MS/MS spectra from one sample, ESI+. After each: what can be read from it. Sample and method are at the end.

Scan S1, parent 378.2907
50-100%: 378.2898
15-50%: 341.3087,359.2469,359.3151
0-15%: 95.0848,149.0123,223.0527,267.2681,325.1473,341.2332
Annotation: No confident match or formula. tR 624 s.

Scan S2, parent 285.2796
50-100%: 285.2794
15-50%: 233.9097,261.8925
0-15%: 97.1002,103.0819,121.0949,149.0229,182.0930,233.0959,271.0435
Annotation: Ion formula probably C18H37O2+. A better scan would help confirm this. Some main peaks are unassigned, so the spectrum may be mixed. tR 664 s.

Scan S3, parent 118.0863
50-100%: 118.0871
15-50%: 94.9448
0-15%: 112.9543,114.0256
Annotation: Ion formula probably C5H12NO2+. tR 652 s.

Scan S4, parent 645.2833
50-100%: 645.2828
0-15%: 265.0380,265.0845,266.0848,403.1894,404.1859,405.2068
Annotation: Likely formula C39H42O7 ([M+Na]+, ion C39H42NaO7+). This ion alone may not settle the call. tR 664 s.
Peak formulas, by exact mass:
645.2828 precursor
403.1894 C24H28NaO4+
265.0845 C15H14NaO3+

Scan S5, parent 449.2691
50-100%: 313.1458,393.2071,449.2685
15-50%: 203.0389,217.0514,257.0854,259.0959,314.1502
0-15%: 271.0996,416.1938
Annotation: Losses from the precursor: C4H8 to 393.2071. tR 659 s.

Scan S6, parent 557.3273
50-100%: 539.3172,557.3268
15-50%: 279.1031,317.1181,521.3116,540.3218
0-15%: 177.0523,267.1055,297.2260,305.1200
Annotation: Losses from the precursor: H2O to 539.3172. Tentative formulas, best first: C28H49N2O7S+ 0.18. tR 649 s.

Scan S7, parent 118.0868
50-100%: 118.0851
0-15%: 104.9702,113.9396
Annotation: Ion formula probably C5H12NO2+. A better scan would help confirm this. tR 656 s.

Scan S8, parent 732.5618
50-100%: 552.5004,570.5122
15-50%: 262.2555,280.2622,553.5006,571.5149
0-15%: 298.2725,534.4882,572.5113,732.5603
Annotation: Probably HexCer 34:1;O4, C40H77NO10, as [M+H]+. A better scan would help confirm this. tR 671 s.
Peak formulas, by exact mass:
732.5603 precursor
570.5122 C34H68NO5+
553.5006 C38H65O2+
552.5004 C34H66NO4+
534.4882 C34H64NO3+

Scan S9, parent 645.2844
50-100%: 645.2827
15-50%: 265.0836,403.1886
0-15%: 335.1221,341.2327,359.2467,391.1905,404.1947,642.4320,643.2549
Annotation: Likely formula C39H42O7 ([M+Na]+, ion C39H42NaO7+). This ion alone may not settle the call. tR 663 s.
Peak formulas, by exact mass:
645.2827 precursor
403.1886 C24H28NaO4+
391.1905 C25H27O4+
341.2327 C19H33O5+
265.0836 C15H14NaO3+

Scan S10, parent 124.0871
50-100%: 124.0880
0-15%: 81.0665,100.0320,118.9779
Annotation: Likely formula C6H9N3 ([M+H]+, ion C6H10N3+). tR 646 s.

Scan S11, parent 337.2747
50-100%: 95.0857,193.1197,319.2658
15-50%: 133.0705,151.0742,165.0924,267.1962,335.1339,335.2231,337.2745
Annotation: Tentatively Pregnanetriol, CC(O)C1(O)CCC2C3CCC4CC(O)CCC4(C)C3CCC21C (C21H36O3, [M+H]+). tR 624 s.

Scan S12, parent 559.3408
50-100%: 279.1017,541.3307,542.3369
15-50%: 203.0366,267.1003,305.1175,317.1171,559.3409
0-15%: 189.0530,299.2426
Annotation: Losses from the precursor: H2O to 541.3307. tR 677 s.

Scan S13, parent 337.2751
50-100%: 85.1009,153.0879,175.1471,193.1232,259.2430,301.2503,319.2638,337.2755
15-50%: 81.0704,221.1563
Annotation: Tentatively Pregnanetriol, CC(O)C1(O)CCC2C3CCC4CC(O)CCC4(C)C3CCC21C (C21H36O3, [M+H]+). tR 622 s.

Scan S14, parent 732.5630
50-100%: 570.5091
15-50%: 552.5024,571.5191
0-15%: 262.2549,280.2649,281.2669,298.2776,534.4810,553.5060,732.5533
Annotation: Probably HexCer 34:1;O4, C40H77NO10, as [M+H]+. A better scan would help confirm this. tR 674 s.
Peak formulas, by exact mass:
570.5091 C34H68NO5+
280.2649 C18H34NO+

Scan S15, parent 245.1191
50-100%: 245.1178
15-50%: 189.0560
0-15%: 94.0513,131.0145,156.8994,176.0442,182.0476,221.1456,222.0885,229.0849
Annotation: Ion formula C15H17O3+; adduct and structure open. A better scan would help confirm this. tR 634 s.

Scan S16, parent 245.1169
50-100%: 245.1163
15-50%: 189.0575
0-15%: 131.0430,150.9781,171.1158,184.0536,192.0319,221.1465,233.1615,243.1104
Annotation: Ion formula C15H17O3+; adduct and structure open. A better scan would help confirm this. tR 636 s.

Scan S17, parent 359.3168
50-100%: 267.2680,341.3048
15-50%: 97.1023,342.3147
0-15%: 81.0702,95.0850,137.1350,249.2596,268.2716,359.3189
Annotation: Probably MG 18:0, C21H42O4, as [M+H]+. tR 623 s.
Peak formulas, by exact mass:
359.3189 precursor
341.3048 C21H41O3+
267.2680 C18H35O+
97.1023 C7H13+
95.0850 C7H11+
81.0702 C6H9+

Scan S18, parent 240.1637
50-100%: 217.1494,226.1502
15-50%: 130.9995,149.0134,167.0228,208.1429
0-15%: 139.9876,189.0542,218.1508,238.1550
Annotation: No annotation. tR 627 s.

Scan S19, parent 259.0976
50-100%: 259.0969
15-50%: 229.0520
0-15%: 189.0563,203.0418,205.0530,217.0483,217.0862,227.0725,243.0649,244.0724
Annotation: Ion formula C15H15O4+; adduct and structure open. A better scan would help confirm this. tR 643 s.

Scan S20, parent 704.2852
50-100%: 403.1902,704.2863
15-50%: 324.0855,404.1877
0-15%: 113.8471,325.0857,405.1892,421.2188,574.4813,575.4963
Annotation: Tentative formulas, best first: C40H43NNaO9+ 0.08. tR 644 s.

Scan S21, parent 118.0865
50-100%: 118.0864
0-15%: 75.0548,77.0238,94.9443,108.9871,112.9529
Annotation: Ion formula probably C5H12NO2+. tR 657 s.

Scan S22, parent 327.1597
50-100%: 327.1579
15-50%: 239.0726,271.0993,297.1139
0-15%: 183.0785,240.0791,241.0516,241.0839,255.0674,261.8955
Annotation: Likely formula C20H22O4 ([M+H]+, ion C20H23O4+). tR 678 s.

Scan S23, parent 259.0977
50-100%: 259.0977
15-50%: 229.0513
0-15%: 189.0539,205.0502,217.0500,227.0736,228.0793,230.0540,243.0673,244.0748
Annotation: Ion formula C15H15O4+; adduct and structure open. A better scan would help confirm this. tR 640 s.

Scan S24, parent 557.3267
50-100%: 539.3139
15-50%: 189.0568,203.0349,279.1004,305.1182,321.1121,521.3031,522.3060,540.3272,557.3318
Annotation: Losses from the precursor: H2O to 539.3139. tR 648 s.

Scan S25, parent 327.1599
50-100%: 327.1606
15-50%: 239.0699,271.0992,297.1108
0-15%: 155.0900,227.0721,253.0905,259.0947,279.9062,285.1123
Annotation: Ion formula probably C20H23O4+. A better scan would help confirm this. tR 646 s.

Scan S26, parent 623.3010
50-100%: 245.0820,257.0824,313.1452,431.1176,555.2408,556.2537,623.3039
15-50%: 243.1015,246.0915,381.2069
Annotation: Ion formula C39H43O7+; adduct and structure open. A better scan would help confirm this. tR 658 s.

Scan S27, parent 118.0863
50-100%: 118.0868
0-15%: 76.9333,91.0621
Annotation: Ion formula C5H12NO2+; adduct and structure open. A better scan would help confirm this. tR 650 s.

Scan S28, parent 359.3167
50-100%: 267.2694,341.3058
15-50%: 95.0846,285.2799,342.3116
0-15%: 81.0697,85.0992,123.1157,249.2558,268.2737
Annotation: Probably MG 18:0, C21H42O4, as [M+H]+. tR 624 s.
Peak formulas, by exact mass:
341.3058 C21H41O3+
285.2799 C18H37O2+
267.2694 C18H35O+
81.0697 C6H9+

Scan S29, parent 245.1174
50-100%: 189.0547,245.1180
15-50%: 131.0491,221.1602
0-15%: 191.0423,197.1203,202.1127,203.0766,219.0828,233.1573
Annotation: Tentatively Osthole, COc1ccc2ccc(=O)oc2c1CC=C(C)C (C15H16O3, [M+H]+). tR 633 s.

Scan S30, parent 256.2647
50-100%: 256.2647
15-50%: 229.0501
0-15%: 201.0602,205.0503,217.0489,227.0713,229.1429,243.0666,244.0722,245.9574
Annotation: Ion formula probably C16H34NO+. A better scan would help confirm this. tR 628 s.

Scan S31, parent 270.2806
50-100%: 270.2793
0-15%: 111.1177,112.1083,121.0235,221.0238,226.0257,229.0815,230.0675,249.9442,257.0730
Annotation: Ion formula probably C17H36NO+. A better scan would help confirm this. tR 651 s.

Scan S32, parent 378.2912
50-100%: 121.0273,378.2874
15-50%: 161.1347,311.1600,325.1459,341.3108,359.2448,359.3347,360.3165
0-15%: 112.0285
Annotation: No annotation. tR 627 s.

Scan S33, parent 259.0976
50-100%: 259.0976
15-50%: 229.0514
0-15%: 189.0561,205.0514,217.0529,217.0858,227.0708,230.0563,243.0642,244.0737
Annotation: Ion formula C15H15O4+; adduct and structure open. A better scan would help confirm this. tR 642 s.

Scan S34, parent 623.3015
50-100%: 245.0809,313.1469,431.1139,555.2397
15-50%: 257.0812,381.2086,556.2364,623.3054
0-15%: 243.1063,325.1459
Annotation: Likely formula C39H42O7 ([M+H]+, ion C39H43O7+). A better scan would help confirm this. tR 656 s.
Peak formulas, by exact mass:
623.3054 precursor
555.2397 C34H35O7+
431.1139 C25H19O7+
257.0812 C15H13O4+
245.0809 C14H13O4+

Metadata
Source: Citrus sinensis
Mass spectrometer: maXis 4G
Preparation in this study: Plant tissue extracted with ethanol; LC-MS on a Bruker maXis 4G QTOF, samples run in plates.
This injection: health: Sick; hlb disease rating: 4; material: Roots; strain: Parson Brown; genotype: rootstock: Sour Orange
Data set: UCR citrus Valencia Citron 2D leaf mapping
